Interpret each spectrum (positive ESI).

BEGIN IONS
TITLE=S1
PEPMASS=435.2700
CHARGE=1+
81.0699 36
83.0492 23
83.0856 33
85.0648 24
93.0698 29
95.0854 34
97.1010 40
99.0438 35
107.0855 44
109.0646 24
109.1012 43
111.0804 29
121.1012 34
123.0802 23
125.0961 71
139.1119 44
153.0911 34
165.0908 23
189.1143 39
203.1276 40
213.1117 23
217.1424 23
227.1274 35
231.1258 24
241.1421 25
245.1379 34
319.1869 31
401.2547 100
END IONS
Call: By mass alone: 109.1012 C8H13+, 107.0855 C8H11+, 97.1010 C7H13+, 95.0854 C7H11+, 93.0698 C7H9+, 83.0856 C6H11+, 81.0699 C6H9+. Retention time: 4.0 min.

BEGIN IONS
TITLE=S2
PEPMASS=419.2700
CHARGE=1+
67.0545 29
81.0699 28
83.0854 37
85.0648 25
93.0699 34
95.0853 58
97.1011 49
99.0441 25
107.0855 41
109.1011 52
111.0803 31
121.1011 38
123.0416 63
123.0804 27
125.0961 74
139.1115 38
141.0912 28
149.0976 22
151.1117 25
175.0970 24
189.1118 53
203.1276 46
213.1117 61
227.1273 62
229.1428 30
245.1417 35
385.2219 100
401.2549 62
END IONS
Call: By mass alone: 109.1011 C8H13+, 107.0855 C8H11+, 97.1011 C7H13+, 95.0853 C7H11+, 93.0699 C7H9+, 83.0854 C6H11+, 81.0699 C6H9+, 67.0545 C5H7+. Retention time: 4.0 min.

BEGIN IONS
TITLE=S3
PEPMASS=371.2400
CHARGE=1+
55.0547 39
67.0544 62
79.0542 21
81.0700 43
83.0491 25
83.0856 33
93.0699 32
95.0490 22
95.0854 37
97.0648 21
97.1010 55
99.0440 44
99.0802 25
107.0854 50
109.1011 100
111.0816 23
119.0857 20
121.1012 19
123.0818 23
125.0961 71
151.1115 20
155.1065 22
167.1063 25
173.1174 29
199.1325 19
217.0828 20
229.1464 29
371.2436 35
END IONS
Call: Ion formula probably C20H35O6+. This ion alone may not settle the call. (p = 0.71). Retention time: 4.1 min.
Assigned peaks: 371.2436 C20H35O6+ precursor | 199.1325 C11H19O3+ | 173.1174 C9H17O3+ | 167.1063 C10H15O2+ | 155.1065 C9H15O2+ | 151.1115 C10H15O+ | 119.0857 C9H11+ | 109.1011 C8H13+ | 107.0854 C8H11+ | 99.0802 C6H11O+ | 99.0440 C5H7O2+ | 97.1010 C7H13+ | 97.0648 C6H9O+ | 95.0854 C7H11+ | 95.0490 C6H7O+ | 93.0699 C7H9+ | 83.0856 C6H11+ | 83.0491 C5H7O+ | 81.0700 C6H9+ | 79.0542 C6H7+ | 67.0544 C5H7+ | 55.0547 C4H7+

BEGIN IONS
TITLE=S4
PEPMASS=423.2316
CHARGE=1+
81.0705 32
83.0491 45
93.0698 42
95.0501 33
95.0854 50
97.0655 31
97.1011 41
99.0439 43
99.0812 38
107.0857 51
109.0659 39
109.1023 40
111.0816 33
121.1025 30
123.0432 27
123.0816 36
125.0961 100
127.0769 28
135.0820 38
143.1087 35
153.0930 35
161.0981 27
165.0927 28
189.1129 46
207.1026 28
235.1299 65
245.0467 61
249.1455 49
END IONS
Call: Ion formula probably C25H36KO3+. This ion alone may not settle the call. (p = 0.50). Retention time: 4.1 min.
Assigned peaks: 207.1026 C12H15O3+ | 123.0432 C7H7O2+ | 109.1023 C8H13+ | 109.0659 C7H9O+ | 107.0857 C8H11+ | 99.0812 C6H11O+ | 99.0439 C5H7O2+ | 97.1011 C7H13+ | 97.0655 C6H9O+ | 95.0854 C7H11+ | 95.0501 C6H7O+ | 93.0698 C7H9+ | 83.0491 C5H7O+ | 81.0705 C6H9+

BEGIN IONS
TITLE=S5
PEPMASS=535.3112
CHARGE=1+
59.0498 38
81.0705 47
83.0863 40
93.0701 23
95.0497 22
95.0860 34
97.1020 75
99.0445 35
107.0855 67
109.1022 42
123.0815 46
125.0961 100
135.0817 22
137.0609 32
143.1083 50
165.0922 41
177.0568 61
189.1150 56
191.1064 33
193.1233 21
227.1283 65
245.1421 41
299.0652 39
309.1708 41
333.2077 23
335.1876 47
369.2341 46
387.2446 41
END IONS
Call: By mass alone: 109.1022 C8H13+, 107.0855 C8H11+, 99.0445 C5H7O2+, 97.1020 C7H13+, 95.0860 C7H11+, 95.0497 C6H7O+, 93.0701 C7H9+, 83.0863 C6H11+, 81.0705 C6H9+, 59.0498 C3H7O+. Retention time: 4.1 min.

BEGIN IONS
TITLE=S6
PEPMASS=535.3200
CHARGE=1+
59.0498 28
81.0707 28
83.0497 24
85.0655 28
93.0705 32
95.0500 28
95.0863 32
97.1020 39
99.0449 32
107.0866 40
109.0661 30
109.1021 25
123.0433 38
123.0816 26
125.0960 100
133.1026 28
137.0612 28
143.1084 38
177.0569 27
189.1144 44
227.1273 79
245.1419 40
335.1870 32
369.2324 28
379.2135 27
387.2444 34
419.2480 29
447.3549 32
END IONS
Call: By mass alone: 109.1021 C8H13+, 107.0866 C8H11+, 99.0449 C5H7O2+, 97.1020 C7H13+, 95.0863 C7H11+, 95.0500 C6H7O+, 93.0705 C7H9+, 85.0655 C5H9O+, 83.0497 C5H7O+, 81.0707 C6H9+, 59.0498 C3H7O+. Retention time: 4.1 min.

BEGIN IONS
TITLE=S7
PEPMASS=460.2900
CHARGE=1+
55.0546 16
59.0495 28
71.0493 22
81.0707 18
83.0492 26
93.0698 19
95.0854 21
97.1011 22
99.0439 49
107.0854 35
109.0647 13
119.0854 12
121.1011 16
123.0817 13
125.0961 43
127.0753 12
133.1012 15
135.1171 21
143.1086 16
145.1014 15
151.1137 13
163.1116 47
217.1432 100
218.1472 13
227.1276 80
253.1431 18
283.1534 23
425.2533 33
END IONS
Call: Likely formula C23H38O8 ([M+NH4]+, ion C23H42NO8+). This scan alone may not settle the call. (p = 0.90). Retention time: 4.1 min.
Assigned peaks: 425.2533 C23H37O7+ loss of H2O + NH3 | 283.1534 C15H23O5+ | 253.1431 C14H21O4+ | 227.1276 C12H19O4+ | 217.1432 C11H21O4+ | 163.1116 C11H15O+ | 145.1014 C11H13+ | 135.1171 C10H15+ | 133.1012 C10H13+ | 127.0753 C7H11O2+ | 119.0854 C9H11+ | 109.0647 C7H9O+ | 107.0854 C8H11+ | 99.0439 C5H7O2+ | 97.1011 C7H13+ | 95.0854 C7H11+ | 93.0698 C7H9+ | 83.0492 C5H7O+ | 81.0707 C6H9+ | 71.0493 C4H7O+ | 59.0495 C3H7O+ | 55.0546 C4H7+

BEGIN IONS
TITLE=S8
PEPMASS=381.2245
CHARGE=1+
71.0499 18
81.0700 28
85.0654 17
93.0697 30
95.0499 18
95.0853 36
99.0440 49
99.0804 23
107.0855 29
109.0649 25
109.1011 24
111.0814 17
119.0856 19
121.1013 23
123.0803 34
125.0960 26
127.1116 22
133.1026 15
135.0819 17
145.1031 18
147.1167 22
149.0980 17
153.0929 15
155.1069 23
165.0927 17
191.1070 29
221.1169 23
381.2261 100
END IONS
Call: Ion formula probably C21H33O6+. (p = 0.64). Retention time: 4.1 min.
Assigned peaks: 381.2261 C21H33O6+ precursor | 221.1169 C13H17O3+ | 191.1070 C12H15O2+ | 155.1069 C9H15O2+ | 147.1167 C11H15+ | 127.1116 C8H15O+ | 119.0856 C9H11+ | 111.0814 C7H11O+ | 109.1011 C8H13+ | 109.0649 C7H9O+ | 107.0855 C8H11+ | 99.0804 C6H11O+ | 99.0440 C5H7O2+ | 95.0853 C7H11+ | 95.0499 C6H7O+ | 93.0697 C7H9+ | 85.0654 C5H9O+ | 81.0700 C6H9+ | 71.0499 C4H7O+

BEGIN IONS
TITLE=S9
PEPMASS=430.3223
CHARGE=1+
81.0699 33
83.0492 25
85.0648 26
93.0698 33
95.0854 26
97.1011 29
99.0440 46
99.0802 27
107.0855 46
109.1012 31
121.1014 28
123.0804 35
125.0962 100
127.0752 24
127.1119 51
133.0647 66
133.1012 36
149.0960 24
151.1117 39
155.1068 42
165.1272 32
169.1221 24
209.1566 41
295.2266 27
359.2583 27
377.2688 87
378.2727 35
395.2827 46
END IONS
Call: By mass alone: 133.1012 C10H13+, 109.1012 C8H13+, 107.0855 C8H11+, 97.1011 C7H13+, 95.0854 C7H11+, 93.0698 C7H9+, 81.0699 C6H9+. Retention time: 4.1 min.

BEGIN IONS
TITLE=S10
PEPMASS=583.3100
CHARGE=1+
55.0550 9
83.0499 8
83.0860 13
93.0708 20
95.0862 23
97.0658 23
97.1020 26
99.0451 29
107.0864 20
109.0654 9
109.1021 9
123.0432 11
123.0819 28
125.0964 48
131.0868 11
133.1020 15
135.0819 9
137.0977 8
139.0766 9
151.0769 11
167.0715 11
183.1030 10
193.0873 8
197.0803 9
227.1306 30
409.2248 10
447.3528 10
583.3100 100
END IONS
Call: By mass alone: 133.1020 C10H13+, 109.1021 C8H13+, 109.0654 C7H9O+, 107.0864 C8H11+, 99.0451 C5H7O2+, 97.1020 C7H13+, 97.0658 C6H9O+, 95.0862 C7H11+, 93.0708 C7H9+, 83.0860 C6H11+, 83.0499 C5H7O+, 55.0550 C4H7+. Retention time: 4.1 min.

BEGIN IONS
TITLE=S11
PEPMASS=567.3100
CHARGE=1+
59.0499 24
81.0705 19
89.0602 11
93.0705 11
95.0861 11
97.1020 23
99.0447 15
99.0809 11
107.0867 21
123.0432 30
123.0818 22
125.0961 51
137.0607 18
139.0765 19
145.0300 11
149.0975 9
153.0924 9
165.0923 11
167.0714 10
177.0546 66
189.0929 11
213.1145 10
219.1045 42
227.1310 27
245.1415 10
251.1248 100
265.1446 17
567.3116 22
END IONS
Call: By mass alone: 139.0765 C8H11O2+, 137.0607 C8H9O2+, 99.0809 C6H11O+, 99.0447 C5H7O2+, 97.1020 C7H13+, 95.0861 C7H11+, 93.0705 C7H9+, 89.0602 C4H9O2+, 81.0705 C6H9+, 59.0499 C3H7O+. Retention time: 4.1 min.

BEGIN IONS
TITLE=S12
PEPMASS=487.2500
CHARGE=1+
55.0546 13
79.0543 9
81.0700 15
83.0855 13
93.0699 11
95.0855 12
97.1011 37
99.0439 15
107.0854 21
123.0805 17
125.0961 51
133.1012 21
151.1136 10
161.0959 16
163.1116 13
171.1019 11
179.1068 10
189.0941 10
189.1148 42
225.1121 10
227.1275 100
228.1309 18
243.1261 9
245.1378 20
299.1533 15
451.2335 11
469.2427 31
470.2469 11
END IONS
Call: Ion formula probably C24H39O10+. Retention time: 4.1 min.
Assigned peaks: 469.2427 C24H37O9+ loss of H2O | 451.2335 C24H35O8+ loss of 2 H2O | 245.1378 C12H21O5+ | 227.1275 C12H19O4+ | 225.1121 C12H17O4+ | 179.1068 C11H15O2+ | 171.1019 C9H15O3+ | 163.1116 C11H15O+ | 161.0959 C11H13O+ | 133.1012 C10H13+ | 107.0854 C8H11+ | 99.0439 C5H7O2+ | 97.1011 C7H13+ | 95.0855 C7H11+ | 93.0699 C7H9+ | 83.0855 C6H11+ | 81.0700 C6H9+ | 79.0543 C6H7+ | 55.0546 C4H7+

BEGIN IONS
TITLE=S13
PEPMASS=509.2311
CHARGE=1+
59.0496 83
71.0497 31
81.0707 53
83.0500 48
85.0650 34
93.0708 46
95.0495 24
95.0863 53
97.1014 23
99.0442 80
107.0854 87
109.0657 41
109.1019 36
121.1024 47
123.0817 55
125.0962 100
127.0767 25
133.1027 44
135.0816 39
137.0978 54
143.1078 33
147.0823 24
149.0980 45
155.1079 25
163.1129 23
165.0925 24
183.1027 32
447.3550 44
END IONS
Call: By mass alone: 143.1078 C8H15O2+, 109.1019 C8H13+, 109.0657 C7H9O+, 107.0854 C8H11+, 97.1014 C7H13+, 95.0863 C7H11+, 93.0708 C7H9+, 83.0500 C5H7O+, 81.0707 C6H9+, 71.0497 C4H7O+, 59.0496 C3H7O+. Retention time: 4.2 min.

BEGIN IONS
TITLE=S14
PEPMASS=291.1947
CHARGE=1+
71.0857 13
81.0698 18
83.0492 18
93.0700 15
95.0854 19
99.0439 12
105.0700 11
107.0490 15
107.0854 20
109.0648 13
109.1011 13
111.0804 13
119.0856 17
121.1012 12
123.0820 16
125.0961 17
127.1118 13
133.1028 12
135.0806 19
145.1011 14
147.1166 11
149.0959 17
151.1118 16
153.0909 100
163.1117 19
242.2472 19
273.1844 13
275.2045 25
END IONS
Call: Likely formula C18H26O3 ([M+H]+, ion C18H27O3+). (p = 0.82). Retention time: 4.2 min.
Assigned peaks: 273.1844 C18H25O2+ loss of H2O | 163.1117 C11H15O+ | 153.0909 C9H13O2+ | 151.1118 C10H15O+ | 149.0959 C10H13O+ | 147.1166 C11H15+ | 145.1011 C11H13+ | 135.0806 C9H11O+ | 127.1118 C8H15O+ | 119.0856 C9H11+ | 111.0804 C7H11O+ | 109.1011 C8H13+ | 109.0648 C7H9O+ | 107.0854 C8H11+ | 107.0490 C7H7O+ | 105.0700 C8H9+ | 99.0439 C5H7O2+ | 95.0854 C7H11+ | 93.0700 C7H9+ | 83.0492 C5H7O+ | 81.0698 C6H9+ | 71.0857 C5H11+

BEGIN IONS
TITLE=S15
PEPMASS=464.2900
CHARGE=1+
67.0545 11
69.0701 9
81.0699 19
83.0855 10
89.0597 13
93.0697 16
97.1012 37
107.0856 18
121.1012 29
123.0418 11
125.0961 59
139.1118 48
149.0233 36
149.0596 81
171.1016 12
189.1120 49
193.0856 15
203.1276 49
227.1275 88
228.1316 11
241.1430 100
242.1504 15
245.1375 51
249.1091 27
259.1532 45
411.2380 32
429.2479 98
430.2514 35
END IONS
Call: By mass alone: 107.0856 C8H11+, 97.1012 C7H13+, 93.0697 C7H9+, 89.0597 C4H9O2+, 83.0855 C6H11+, 81.0699 C6H9+, 69.0701 C5H9+, 67.0545 C5H7+. Retention time: 4.2 min.

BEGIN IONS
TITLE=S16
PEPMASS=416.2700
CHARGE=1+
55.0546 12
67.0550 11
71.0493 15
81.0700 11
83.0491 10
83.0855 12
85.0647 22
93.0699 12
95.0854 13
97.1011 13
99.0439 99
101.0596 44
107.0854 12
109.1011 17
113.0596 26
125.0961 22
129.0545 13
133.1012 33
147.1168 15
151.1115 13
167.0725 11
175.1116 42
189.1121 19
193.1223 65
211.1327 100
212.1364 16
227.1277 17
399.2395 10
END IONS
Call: By mass alone: 147.1168 C11H15+, 133.1012 C10H13+, 109.1011 C8H13+, 107.0854 C8H11+, 97.1011 C7H13+, 95.0854 C7H11+, 93.0699 C7H9+, 83.0855 C6H11+, 81.0700 C6H9+, 67.0550 C5H7+, 55.0546 C4H7+. Retention time: 4.2 min.

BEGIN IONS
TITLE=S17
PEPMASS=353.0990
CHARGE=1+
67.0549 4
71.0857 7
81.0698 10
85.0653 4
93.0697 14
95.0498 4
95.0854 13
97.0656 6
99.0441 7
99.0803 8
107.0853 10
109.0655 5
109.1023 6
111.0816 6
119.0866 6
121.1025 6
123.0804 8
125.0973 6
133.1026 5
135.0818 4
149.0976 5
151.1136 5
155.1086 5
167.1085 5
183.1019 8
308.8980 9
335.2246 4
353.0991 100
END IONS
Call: Ion formula probably C18H18NaO6+. (p = 0.56). Retention time: 4.2 min.
Assigned peaks: 353.0991 C18H18NaO6+ precursor | 183.1019 C10H15O3+ | 119.0866 C9H11+ | 111.0816 C7H11O+ | 109.1023 C8H13+ | 109.0655 C7H9O+ | 107.0853 C8H11+ | 99.0803 C6H11O+ | 99.0441 C5H7O2+ | 97.0656 C6H9O+ | 95.0854 C7H11+ | 95.0498 C6H7O+ | 93.0697 C7H9+ | 85.0653 C5H9O+ | 81.0698 C6H9+ | 71.0857 C5H11+ | 67.0549 C5H7+

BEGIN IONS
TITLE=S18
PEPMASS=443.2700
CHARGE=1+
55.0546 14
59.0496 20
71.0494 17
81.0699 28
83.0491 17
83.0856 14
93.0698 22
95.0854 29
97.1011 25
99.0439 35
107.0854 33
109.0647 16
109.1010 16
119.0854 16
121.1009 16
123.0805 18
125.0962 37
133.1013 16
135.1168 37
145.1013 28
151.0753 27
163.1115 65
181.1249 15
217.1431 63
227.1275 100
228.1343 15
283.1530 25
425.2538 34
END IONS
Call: By mass alone: 145.1013 C11H13+, 135.1168 C10H15+, 133.1013 C10H13+, 119.0854 C9H11+, 109.1010 C8H13+, 107.0854 C8H11+, 97.1011 C7H13+, 95.0854 C7H11+, 93.0698 C7H9+, 83.0856 C6H11+, 81.0699 C6H9+, 59.0496 C3H7O+, 55.0546 C4H7+. Retention time: 4.2 min.

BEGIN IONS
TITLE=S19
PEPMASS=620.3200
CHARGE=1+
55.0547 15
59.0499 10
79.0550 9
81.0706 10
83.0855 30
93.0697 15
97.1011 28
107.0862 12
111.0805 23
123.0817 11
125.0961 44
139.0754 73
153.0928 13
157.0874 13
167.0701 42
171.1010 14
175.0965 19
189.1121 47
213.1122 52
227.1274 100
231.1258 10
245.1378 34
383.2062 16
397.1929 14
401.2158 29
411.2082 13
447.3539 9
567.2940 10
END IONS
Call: By mass alone: 107.0862 C8H11+, 97.1011 C7H13+, 93.0697 C7H9+, 83.0855 C6H11+, 81.0706 C6H9+, 79.0550 C6H7+, 59.0499 C3H7O+, 55.0547 C4H7+. Tentative formulas, best first: C29H51NO11P+ (97% of fragment height). Retention time: 4.2 min.

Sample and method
Species: Homo sapiens
Acquired on: Q Exactive
Preparation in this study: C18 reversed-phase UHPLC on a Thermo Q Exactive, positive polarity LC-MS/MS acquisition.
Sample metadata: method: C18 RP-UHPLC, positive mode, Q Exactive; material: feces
Project: ONR HumanStudy
